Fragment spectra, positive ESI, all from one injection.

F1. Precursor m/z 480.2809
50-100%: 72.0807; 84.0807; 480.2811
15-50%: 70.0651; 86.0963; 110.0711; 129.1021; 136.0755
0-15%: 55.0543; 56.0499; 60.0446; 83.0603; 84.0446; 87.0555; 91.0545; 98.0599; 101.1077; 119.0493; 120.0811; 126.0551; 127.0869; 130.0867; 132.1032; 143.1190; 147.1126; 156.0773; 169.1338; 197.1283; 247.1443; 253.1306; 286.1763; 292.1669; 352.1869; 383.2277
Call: C23H38N5O6+; most likely C23H37N5O6 as [M+H]+. No structure assigned. Confidence 0.72. Elutes at 3.4 min.

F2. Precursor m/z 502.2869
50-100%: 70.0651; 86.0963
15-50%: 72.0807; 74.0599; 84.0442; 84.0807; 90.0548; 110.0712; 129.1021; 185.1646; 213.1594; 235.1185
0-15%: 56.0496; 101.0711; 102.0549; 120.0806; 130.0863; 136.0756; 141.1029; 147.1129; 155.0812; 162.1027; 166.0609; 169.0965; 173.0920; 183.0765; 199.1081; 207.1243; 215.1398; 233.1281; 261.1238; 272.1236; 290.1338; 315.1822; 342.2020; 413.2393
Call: Small ions: 110.0712 C5H8N3+, 86.0963 C5H12N+, 84.0807 C5H10N+, 72.0807 C4H10N+, 70.0651 C4H8N+. Formula candidates: C22H40N5O8+ (score 0.16, explains 100%). Elutes at 3.4 min.

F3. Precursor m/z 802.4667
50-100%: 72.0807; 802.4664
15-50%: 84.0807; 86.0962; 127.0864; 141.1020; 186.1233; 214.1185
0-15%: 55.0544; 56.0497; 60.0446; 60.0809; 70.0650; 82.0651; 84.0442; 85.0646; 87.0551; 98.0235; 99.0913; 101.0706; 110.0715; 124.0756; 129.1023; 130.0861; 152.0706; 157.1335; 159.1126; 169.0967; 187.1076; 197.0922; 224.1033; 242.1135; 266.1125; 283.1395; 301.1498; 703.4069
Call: Small ions: 141.1020 C7H13N2O+, 127.0864 C6H11N2O+, 86.0962 C5H12N+, 84.0807 C5H10N+, 72.0807 C4H10N+. Elutes at 3.5 min.

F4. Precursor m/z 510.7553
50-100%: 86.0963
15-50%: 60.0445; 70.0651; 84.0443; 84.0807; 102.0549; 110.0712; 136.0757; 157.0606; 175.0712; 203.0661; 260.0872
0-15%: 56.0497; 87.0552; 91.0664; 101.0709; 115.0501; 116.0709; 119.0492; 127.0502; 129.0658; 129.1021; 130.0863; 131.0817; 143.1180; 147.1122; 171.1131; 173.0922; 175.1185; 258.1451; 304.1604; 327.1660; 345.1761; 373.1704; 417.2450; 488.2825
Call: Small ions: 136.0757 C8H10NO+, 110.0712 C5H8N3+, 102.0549 C4H8NO2+, 86.0963 C5H12N+, 84.0807 C5H10N+. Elutes at 3.5 min.

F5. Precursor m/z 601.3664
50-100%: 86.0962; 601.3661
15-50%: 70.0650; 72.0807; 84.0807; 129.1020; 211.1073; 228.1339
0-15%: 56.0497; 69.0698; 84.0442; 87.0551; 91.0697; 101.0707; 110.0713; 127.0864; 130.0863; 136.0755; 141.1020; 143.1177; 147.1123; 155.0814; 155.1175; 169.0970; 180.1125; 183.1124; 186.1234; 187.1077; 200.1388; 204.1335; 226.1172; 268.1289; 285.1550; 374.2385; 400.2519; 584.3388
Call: C26H49N8O8+; most likely C26H48N8O8 as [M+H]+. No structure assigned. Confidence 0.85. Elutes at 3.5 min.

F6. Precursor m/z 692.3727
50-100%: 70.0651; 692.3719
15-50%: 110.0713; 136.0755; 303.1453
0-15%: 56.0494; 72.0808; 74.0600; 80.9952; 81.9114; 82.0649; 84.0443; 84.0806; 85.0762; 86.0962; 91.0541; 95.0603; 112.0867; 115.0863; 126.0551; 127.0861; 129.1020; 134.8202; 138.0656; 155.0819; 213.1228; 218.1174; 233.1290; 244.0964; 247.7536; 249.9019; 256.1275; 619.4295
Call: C31H50N9O9+; most likely C31H49N9O9 as [M+H]+. No structure assigned. Class: Polypeptides. Confidence 0.88. Elutes at 3.3 min.
Possible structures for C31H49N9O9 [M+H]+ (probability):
  CC(C)C(NC(=O)C(NC(=O)CNC(=O)C1CCCN1C(=O)C(CCCNC(=N)N)NC(=O)C(N)Cc1ccc(O)cc1)C(C)O)C(=O)O (in silico), p=0.14
  other, p=0.86

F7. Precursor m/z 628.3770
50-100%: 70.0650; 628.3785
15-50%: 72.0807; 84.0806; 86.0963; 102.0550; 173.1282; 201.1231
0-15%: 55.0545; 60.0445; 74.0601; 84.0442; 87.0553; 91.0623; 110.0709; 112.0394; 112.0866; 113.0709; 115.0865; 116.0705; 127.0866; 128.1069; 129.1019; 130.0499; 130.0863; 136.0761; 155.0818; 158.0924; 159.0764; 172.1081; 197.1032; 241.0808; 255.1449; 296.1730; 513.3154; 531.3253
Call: Tentative composition C27H50N9O8+. Confidence 0.69. Elutes at 3.4 min.

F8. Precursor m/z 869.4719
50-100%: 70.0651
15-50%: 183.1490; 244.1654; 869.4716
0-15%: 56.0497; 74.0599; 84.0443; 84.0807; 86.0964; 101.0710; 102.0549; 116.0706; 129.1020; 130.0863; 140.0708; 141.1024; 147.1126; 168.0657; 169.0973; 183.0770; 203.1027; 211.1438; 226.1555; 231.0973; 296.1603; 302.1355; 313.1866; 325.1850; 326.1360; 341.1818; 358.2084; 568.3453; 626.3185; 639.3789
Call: [M+H]+ of C38H64N10O13; a weak lead is CC(C)CC(NC(=O)C1CCCN1C(=O)C(C)NC(=O)C(CCC(=O)O)NC(=O)C(N)C(C)O)C(=O)NC(CC(N)=O)C(=O)N1CCCC1C(=O)NC(CCCCN)C(=O)O or something close to it. Class: Polypeptides. Confidence 0.50. Elutes at 3.3 min.
Possible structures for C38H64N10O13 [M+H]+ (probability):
  CC(C)CC(NC(=O)C1CCCN1C(=O)C(C)NC(=O)C(CCC(=O)O)NC(=O)C(N)C(C)O)C(=O)NC(CC(N)=O)C(=O)N1CCCC1C(=O)NC(CCCCN)C(=O)O, p=0.35
  CCC(C)C(NC(=O)C1CCCN1C(=O)C(C)NC(=O)C(CCC(=O)O)NC(=O)C(N)C(C)O)C(=O)NC(CC(N)=O)C(=O)N1CCCC1C(=O)NC(CCCCN)C(=O)O (in silico), p=0.03
  other, p=0.62

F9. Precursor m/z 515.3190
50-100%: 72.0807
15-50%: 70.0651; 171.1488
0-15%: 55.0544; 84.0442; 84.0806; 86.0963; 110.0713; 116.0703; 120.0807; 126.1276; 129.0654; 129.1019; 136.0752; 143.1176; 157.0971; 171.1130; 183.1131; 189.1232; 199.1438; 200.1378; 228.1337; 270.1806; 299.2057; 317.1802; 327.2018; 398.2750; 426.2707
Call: C23H43N6O7+; most likely C23H42N6O7 as [M+H]+. No structure assigned. Class: Carboxylic acids and derivatives. Confidence 0.81. Elutes at 3.5 min.
Possible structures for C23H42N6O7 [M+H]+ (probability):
  CC(NC(=O)C(NC(=O)C(C)NC(=O)CNC(=O)C(NC(=O)C(N)C(C)C)C(C)C)C(C)C)C(=O)O (in silico), p=0.13
  other, p=0.87

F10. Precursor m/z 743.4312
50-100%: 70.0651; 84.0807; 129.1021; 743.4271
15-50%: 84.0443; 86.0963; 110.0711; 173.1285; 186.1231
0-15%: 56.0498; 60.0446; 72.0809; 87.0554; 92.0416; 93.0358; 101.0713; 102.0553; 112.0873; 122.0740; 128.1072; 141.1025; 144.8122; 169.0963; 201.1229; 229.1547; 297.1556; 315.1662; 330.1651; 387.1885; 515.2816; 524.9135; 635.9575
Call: Small ions: 173.1285 C8H17N2O2+, 129.1021 C6H13N2O+, 86.0963 C5H12N+, 84.0807 C5H10N+, 70.0651 C4H8N+. Elutes at 3.6 min.

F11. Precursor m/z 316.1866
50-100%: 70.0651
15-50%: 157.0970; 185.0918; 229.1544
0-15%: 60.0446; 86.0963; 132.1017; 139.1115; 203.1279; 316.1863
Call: [M+H]+ of C14H25N3O5; a weak lead is Ser-Pro-Ile, CCC(C)C(NC(=O)C1CCCN1C(=O)C(N)CO)C(=O)O or something close to it. Confidence 0.56. Elutes at 3.3 min.
Possible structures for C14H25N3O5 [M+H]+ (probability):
  Ser-Pro-Ile, CCC(C)C(NC(=O)C1CCCN1C(=O)C(N)CO)C(=O)O, p=0.56
  Ser-Pro-Leu, CC(C)CC(NC(=O)C1CCCN1C(=O)C(N)CO)C(=O)O, p=0.10
  other, p=0.34

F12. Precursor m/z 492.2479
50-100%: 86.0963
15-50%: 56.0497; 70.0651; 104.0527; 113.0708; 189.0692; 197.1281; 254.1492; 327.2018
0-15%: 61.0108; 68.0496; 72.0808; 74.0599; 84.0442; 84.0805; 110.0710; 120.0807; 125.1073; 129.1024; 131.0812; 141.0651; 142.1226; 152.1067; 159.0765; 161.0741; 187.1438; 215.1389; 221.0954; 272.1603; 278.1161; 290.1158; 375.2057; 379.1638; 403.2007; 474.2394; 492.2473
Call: Tentative composition C20H38N5O7S+. Confidence 0.69. Elutes at 3.5 min.

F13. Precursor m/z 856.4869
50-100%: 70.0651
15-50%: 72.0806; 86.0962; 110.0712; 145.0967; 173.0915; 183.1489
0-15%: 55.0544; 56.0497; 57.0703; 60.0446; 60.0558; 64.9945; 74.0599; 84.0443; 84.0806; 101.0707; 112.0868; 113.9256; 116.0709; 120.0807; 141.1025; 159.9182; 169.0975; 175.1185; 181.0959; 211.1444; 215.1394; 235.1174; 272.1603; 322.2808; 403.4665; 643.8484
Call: Small ions: 173.0915 C7H13N2O3+, 145.0967 C6H13N2O2+, 110.0712 C5H8N3+, 72.0806 C4H10N+, 70.0651 C4H8N+. Elutes at 3.5 min.

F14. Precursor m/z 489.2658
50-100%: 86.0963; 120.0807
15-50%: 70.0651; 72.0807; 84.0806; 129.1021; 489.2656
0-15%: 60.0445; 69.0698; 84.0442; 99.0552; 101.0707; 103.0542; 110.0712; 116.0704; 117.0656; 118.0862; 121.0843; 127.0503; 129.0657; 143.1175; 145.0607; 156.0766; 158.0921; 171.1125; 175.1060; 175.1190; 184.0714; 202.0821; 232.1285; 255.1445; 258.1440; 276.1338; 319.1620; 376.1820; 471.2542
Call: Small ions: 129.1021 C6H13N2O+, 120.0807 C8H10N+, 86.0963 C5H12N+, 72.0807 C4H10N+, 70.0651 C4H8N+. Formula candidates: C20H37N6O8+ (score 0.08, explains 97%). Elutes at 3.3 min.

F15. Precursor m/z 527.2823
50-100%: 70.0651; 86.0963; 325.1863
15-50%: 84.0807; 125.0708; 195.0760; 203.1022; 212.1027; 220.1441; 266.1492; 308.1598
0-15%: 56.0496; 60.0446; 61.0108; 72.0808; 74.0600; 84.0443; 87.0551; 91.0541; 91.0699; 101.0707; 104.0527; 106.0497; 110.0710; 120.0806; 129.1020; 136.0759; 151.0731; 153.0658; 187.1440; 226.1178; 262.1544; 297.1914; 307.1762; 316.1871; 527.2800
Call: Tentative composition C23H39N6O8+. This scan alone may not settle the call. Confidence 0.76. Elutes at 3.5 min.

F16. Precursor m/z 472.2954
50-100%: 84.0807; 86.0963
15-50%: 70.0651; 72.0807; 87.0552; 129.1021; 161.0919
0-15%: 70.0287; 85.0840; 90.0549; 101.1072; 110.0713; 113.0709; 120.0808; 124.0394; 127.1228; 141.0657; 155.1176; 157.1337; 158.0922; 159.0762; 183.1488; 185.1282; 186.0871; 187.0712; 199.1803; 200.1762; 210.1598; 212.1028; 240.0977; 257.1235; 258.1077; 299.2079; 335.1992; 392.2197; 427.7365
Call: Small ions: 129.1021 C6H13N2O+, 87.0552 C3H7N2O+, 86.0963 C5H12N+, 84.0807 C5H10N+, 70.0651 C4H8N+. Elutes at 3.6 min.

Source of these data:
Species: Mus musculus
Acquired on: Q Exactive
Study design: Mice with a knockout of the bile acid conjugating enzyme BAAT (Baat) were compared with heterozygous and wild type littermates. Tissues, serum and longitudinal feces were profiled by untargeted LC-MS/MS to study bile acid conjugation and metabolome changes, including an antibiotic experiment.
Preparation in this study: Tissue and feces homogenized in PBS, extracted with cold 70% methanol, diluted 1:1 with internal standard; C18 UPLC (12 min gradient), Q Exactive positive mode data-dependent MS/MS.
Run details: material: ileum; extract: 70% methanol
Project: BAAT knockout mouse metabolome
